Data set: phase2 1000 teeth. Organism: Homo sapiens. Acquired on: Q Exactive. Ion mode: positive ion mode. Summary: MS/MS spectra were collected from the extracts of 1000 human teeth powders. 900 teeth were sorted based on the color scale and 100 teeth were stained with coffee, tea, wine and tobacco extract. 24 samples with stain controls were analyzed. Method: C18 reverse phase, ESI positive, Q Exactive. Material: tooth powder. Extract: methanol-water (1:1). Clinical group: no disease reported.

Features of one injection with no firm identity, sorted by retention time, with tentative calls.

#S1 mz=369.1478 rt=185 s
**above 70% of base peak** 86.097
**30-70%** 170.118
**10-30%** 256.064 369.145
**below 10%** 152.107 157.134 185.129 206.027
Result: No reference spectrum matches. Ranked ion formulas (unconfirmed): C17H25N2O5S+ (score 0.75, explains 97%). Top candidate: [M+H]+ of C17H24N2O5S. Assuming C17H25N2O5S+: main product ions: 256.064 C11H14NO4S+, 206.027 C10H8NO2S+, 170.118 C9H16NO2+, 157.134 C8H17N2O+, 152.107 C9H14NO+, 86.097 C5H12N+.

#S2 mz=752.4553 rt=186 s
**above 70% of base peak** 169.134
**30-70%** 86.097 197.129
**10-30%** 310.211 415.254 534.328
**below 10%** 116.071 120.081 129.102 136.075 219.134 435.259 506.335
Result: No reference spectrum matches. No formula scored well. By mass alone: 169.134 C9H17N2O+, 136.075 C8H10NO+, 86.097 C5H12N+.

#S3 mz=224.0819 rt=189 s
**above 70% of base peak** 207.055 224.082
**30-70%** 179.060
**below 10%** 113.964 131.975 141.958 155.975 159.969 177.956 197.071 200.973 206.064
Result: [M+H]+ of C13H9N3O, probably phenazine-1-carboxamide, NC(=O)c1cccc2nc3ccccc3nc12. Class: Diazanaphthalenes.
Structure candidates for C13H9N3O [M+H]+, most likely first: phenazine-1-carboxamide, NC(=O)c1cccc2nc3ccccc3nc12: 86%; none of these: 14%
Assigned peaks: 224.082 C13H10N3O+ precursor; 207.055 C13H7N2O+ (loss of NH3); 197.071 C12H9N2O+ (loss of HCN); 179.060 C12H7N2+ (loss of CH3NO)

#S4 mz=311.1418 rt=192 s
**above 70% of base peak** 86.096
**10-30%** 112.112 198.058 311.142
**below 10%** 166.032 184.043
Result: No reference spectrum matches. Ranked ion formulas (unconfirmed): C15H23N2O3S+ (score 0.88, explains 100%). Top candidate: [M+H]+ of C15H22N2O3S. Assuming C15H23N2O3S+: fragments: 198.058 C9H12NO2S+, 166.032 C8H8NOS+, 112.112 C7H14N+, 86.096 C5H12N+.

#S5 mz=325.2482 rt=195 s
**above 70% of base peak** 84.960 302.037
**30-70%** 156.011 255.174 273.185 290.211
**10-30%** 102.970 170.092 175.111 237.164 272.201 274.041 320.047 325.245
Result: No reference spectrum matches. No formula scored well. Neutral losses: H2O + NH3 to 290.211.

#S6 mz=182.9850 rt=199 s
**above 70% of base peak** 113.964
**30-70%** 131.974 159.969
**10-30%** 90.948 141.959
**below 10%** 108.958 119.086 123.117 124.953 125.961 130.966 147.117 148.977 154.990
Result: Reads as inorganic or metal-containing ion.

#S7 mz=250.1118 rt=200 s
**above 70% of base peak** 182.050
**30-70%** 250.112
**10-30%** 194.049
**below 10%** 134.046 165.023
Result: Tentatively N-(3-methylbut-2-enyl)-2-methylsulfanyl-7H-purin-6-amine, CSc1nc(NCC=C(C)C)c2[nH]cnc2n1 (C11H15N5S, [M+H]+).
Structure candidates for C11H15N5S [M+H]+, most likely first: N-(3-methylbut-2-enyl)-2-methylsulfanyl-7H-purin-6-amine, CSc1nc(NCC=C(C)C)c2[nH]cnc2n1: 61%; none of these: 39%
Assigned peaks: 250.112 C11H16N5S+ precursor; 194.049 C7H8N5S+ (loss of C4H8); 182.050 C6H8N5S+ (loss of C5H8)

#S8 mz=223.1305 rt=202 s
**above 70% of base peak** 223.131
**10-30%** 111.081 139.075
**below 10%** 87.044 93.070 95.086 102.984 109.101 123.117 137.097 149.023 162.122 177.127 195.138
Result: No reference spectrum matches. Ranked ion formulas (unconfirmed): C11H20NaO3+ (score 0.12, explains 63%). By mass alone: 123.117 C9H15+, 111.081 C7H11O+, 109.101 C8H13+, 95.086 C7H11+, 87.044 C4H7O2+.

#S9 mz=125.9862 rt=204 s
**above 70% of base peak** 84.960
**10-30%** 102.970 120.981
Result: Likely calcium adduct ion: CaC3H4NO2+.

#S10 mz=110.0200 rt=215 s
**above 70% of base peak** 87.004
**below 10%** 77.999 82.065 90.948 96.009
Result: Likely magnesium adduct ion: MgC2H4N3O+. A better scan would help confirm this.

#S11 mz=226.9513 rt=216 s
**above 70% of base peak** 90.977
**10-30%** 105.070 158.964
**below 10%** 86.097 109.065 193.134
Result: Reads as inorganic or metal-containing ion.

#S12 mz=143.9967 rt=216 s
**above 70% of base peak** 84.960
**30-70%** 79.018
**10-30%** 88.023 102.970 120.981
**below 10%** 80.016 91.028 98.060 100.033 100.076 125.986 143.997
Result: Likely calcium adduct ion: CaC3H6NO3+.

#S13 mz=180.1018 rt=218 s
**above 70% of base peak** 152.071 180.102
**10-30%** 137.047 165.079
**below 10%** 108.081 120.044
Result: Tentatively ethyl 4-(methylamino)benzoate, CCOC(=O)c1ccc(NC)cc1 (C10H13NO2, [M+H]+). Class: Benzene and substituted derivatives.
Structure candidates for C10H13NO2 [M+H]+, most likely first: ethyl 4-(methylamino)benzoate, CCOC(=O)c1ccc(NC)cc1: 54%; none of these: 46%
Assigned peaks: 180.102 C10H14NO2+ precursor; 165.079 C9H11NO2+•; 152.071 C8H10NO2+ (loss of C2H4); 137.047 C7H7NO2+•; 120.044 C7H6NO+ (loss of C3H8O)

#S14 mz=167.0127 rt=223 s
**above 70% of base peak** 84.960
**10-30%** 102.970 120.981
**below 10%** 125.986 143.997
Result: Reads as inorganic or metal-containing ion.

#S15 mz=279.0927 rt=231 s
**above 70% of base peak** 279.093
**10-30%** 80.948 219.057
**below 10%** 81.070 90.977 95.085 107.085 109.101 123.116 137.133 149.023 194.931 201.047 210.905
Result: Ion formula C18H16OP+; adduct and structure open.

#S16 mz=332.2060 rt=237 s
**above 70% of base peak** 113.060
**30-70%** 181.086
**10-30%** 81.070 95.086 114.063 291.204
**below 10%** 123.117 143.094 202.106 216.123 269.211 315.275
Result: Tentative composition C16H30NO6+.
Assigned peaks: 216.123 C10H18NO4+; 181.086 C10H13O3+; 123.117 C9H15+; 113.060 C6H9O2+; 95.086 C7H11+; 81.070 C6H9+

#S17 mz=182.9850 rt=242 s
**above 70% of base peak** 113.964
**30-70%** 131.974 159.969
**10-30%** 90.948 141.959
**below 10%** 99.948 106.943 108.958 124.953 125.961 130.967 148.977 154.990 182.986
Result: Likely iron adduct ion: FeC5H7N2O2+.

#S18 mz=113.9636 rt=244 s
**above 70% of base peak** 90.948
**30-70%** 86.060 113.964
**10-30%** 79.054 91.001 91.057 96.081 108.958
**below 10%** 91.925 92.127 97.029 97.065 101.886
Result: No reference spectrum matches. No formula scored well.

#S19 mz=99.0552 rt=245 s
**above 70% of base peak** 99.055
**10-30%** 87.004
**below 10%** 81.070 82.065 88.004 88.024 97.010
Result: Likely formula C4H6N2O ([M+H]+, ion C4H7N2O+).

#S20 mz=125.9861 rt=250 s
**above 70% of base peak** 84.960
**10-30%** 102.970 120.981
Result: Likely calcium adduct ion: CaC3H4NO2+.

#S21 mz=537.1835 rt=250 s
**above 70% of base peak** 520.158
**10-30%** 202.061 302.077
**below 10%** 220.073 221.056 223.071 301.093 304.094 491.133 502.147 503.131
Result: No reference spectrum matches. Ranked ion formulas (unconfirmed): C26H30N2NaO9+ (score 0.51, explains 85%); C24H33N4O6S2+ (score 0.21, explains 88%); C23H29N4O11+ (score 0.20, explains 88%). Top candidate: [M+Na]+ of C26H30N2O9. Assuming C26H30N2NaO9+: peaks explained: 520.158 C26H27NNaO9+, 301.093 C13H17O8+. Neutral losses: NH3 to 520.158.

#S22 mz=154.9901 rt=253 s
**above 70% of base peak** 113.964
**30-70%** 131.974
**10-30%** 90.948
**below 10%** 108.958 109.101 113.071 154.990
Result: Reads as inorganic or metal-containing ion.

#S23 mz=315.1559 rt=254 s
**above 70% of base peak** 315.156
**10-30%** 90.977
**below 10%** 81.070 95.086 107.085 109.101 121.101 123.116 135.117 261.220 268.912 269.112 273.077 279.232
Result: Tentative composition C17H24NaO4+. A better scan would help confirm this.

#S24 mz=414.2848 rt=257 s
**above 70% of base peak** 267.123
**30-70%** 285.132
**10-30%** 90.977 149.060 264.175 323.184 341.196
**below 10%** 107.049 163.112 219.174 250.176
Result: Ion formula C22H40NO6+; adduct and structure open.

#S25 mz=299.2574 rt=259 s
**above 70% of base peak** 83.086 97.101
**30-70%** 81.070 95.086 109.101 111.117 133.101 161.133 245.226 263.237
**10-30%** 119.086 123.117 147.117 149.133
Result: Likely formula C18H34O3 ([M+H]+, ion C18H35O3+).
Structure candidates for C18H34O3 [M+H]+, most likely first: FA 18:1+1O, CCCCCCCCC1OC1CCCCCCCC(=O)O: 31%; 10-Oxooctadecanoic acid, CCCCCCCCC(=O)CCCCCCCCC(=O)O: 5%; 12-Oxooctadecanoic acid, CCCCCCC(=O)CCCCCCCCCCC(=O)O: 4%; none of these: 60%
Assigned peaks: 263.237 C18H31O+ (loss of 2 H2O); 245.226 C18H29+ (loss of 3 H2O); 161.133 C12H17+; 149.133 C11H17+; 147.117 C11H15+; 133.101 C10H13+; 123.117 C9H15+; 119.086 C9H11+; 111.117 C8H15+; 109.101 C8H13+; 97.101 C7H13+; 95.086 C7H11+; 83.086 C6H11+; 81.070 C6H9+

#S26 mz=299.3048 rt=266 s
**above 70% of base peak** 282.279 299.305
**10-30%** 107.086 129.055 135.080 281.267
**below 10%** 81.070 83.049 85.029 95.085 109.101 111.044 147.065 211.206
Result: Tentatively N-(4-aminobutyl)tetradecanamide, CCCCCCCCCCCCCC(=O)NCCCCN or a related isomer (C18H38N2O, [M+H]+).
Structure candidates for C18H38N2O [M+H]+, most likely first: N-(4-aminobutyl)tetradecanamide, CCCCCCCCCCCCCC(=O)NCCCCN: 29%; none of these: 71%
Assigned peaks: 299.305 C18H39N2O+ precursor; 282.279 C18H36NO+ (loss of NH3); 211.206 C14H27O+ (loss of C4H12N2); 109.101 C8H13+; 107.086 C8H11+; 95.085 C7H11+; 83.049 C5H7O+; 81.070 C6H9+

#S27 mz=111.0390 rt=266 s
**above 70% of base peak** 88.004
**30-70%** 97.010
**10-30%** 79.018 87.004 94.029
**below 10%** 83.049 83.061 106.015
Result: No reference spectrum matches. No formula scored well.

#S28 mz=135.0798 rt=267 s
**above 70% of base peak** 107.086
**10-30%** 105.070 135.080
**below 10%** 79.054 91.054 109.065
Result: Likely formula C9H10O ([M+H]+, ion C9H11O+). Class: Benzene and substituted derivatives.
Structure candidates for C9H10O [M+H]+, most likely first: 3,4-Dimethylbenzaldehyde, Cc1ccc(C=O)cc1C: 15%; 2,4-Dimethylbenzaldehyde, Cc1ccc(C=O)c(C)c1: 7%; 3,5-Dimethylbenzaldehyde, Cc1cc(C)cc(C=O)c1: 4%; none of these: 74%
Assigned peaks: 135.080 C9H11O+ precursor; 109.065 C7H9O+ (loss of C2H2); 107.086 C8H11+ (loss of CO); 105.070 C8H9+ (loss of CH2O); 91.054 C7H7+ (loss of C2H4O)

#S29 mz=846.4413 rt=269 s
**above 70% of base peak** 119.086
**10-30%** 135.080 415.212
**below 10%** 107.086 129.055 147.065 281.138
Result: Tentatively Dimethyldibenzylidene sorbitol, Cc1ccc(C2OC3COC(c4ccc(C)c(C)c4)OC3C(C(O)CO)O2)cc1C or a related isomer (C24H30O6, [2M+NH4]+). Another ion of the same compound would help confirm this.
Assigned peaks: 415.212 C24H31O6+; 281.138 C15H21O5+; 135.080 C9H11O+; 119.086 C9H11+; 107.086 C8H11+
